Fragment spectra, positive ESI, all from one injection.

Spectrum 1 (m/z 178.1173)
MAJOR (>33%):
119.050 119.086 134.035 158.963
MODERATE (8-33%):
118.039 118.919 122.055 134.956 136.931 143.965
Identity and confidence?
Neutral losses: C4H8 to 122.055. Eluted at 2.0 min.

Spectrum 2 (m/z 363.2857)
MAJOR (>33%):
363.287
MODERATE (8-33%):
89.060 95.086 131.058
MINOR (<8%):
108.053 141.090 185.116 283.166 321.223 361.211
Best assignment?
Ion formula C21H40NaO3+; adduct and structure open. This ion alone may not settle the call. Eluted at 6.7 min.

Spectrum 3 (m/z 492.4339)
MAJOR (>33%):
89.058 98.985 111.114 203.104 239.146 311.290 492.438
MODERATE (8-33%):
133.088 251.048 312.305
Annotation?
Best ion formula, uncertain: C28H59O6+. What was isolated is the M+1 isotope of that ion. Eluted at 8.5 min.

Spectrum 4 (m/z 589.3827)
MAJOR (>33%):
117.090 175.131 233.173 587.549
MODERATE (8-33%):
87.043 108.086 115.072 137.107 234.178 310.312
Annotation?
Small ions: 137.107 C8H13N2+, 87.043 C4H7O2+. Eluted at 9.2 min.

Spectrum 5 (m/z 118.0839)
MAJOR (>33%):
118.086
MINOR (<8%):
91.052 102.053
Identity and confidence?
Best ion formula, uncertain: C5H12NO2+. Eluted at 9.7 min.

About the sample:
Sample origin: Homo sapiens
MS platform: maXis impact HD
Method: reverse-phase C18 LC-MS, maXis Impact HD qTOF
Extract: 90% ethanol-water
Material: stool (fecal swab)
Project: American Gut Phase 1 - Metabolomics
